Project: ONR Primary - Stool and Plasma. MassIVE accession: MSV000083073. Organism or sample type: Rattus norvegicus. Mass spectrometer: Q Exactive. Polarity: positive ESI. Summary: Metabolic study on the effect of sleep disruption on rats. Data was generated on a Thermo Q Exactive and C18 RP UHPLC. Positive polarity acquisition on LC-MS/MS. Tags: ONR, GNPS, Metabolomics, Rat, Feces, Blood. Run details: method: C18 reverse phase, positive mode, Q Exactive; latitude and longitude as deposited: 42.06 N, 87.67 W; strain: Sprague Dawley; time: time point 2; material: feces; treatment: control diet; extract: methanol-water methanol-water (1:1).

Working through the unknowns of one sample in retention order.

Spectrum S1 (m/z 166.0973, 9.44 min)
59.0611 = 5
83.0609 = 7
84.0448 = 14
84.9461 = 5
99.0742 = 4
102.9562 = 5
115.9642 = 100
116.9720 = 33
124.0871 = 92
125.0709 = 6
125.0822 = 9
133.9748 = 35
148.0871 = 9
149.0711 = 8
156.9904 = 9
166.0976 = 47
The ion is C8H12N3O+. A better scan would help confirm this. Much of the strong signal is not assigned to this ion.

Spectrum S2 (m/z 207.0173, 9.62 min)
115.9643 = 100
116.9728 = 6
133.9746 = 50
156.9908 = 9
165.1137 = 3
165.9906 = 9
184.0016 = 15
Likely inorganic or metal-containing ion. A better scan would help confirm this.

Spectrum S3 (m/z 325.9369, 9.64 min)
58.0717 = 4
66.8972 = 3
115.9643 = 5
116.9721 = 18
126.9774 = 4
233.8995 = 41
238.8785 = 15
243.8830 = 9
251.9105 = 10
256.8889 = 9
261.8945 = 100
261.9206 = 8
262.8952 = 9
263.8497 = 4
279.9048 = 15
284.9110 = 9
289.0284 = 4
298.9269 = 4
Likely inorganic or metal-containing ion.

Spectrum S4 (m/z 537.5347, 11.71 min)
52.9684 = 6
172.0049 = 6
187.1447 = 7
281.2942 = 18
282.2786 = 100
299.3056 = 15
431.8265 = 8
Likely N-[2-(hexadecanoylamino)ethyl]hexadecanamide, CCCCCCCCCCCCCCCC(=O)NCCNC(=O)CCCCCCCCCCCCCCC or a close isomer (C34H68N2O2, [M+H]+). Likely class: Fatty Acyls.
Peaks:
299.3056 = C18H39N2O+
282.2786 = C18H36NO+
187.1447 = C9H19N2O2+
Possible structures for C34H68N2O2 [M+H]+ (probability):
0.72 N-[2-(hexadecanoylamino)ethyl]hexadecanamide, CCCCCCCCCCCCCCCC(=O)NCCNC(=O)CCCCCCCCCCCCCCC
0.04 2-hexyl-N-[2-(2-hexyldecanoylamino)ethyl]decanamide, CCCCCCCCC(CCCCCC)C(=O)NCCNC(=O)C(CCCCCC)CCCCCCCC
0.24 something else

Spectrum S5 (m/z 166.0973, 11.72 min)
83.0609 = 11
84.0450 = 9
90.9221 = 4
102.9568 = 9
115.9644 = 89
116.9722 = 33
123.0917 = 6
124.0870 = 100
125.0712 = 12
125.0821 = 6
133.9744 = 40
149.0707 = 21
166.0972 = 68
The ion is C8H12N3O+. A better scan would help confirm this.

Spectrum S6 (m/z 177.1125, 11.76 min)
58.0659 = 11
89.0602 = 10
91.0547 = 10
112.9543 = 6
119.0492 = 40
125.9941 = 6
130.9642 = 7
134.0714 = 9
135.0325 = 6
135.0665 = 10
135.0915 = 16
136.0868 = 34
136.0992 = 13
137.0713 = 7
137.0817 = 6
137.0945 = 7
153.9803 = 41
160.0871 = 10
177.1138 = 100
Tentative composition C9H13N4+.
Peaks:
177.1138 = C9H13N4+ precursor
160.0871 = C9H10N3+ (loss of NH3)
137.0945 = C7H11N3+•
137.0817 = C6H9N4+ (loss of C3H4)
136.0992 = C8H12N2+•
136.0868 = C7H10N3+ (loss of C2H3N)
135.0915 = C8H11N2+ (loss of CH2N2)
135.0665 = C6H7N4+ (loss of C3H6)
134.0714 = C7H8N3+ (loss of C2H5N)
91.0547 = C7H7+ (loss of C2H6N4)
58.0659 = C3H8N+ (loss of C6H5N3)

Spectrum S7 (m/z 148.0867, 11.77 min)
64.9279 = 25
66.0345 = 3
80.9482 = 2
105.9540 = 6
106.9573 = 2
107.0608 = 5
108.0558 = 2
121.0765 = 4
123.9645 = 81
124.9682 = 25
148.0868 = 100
Tentative composition C8H10N3+. Much of the strong signal is not assigned to this ion.

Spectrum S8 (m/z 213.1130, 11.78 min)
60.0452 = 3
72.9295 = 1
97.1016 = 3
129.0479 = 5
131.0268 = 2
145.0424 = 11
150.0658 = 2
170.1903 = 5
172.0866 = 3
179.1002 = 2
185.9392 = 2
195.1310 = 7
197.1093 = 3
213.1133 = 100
Tentative composition C12H13N4+. Another ion of the same compound would help confirm this.
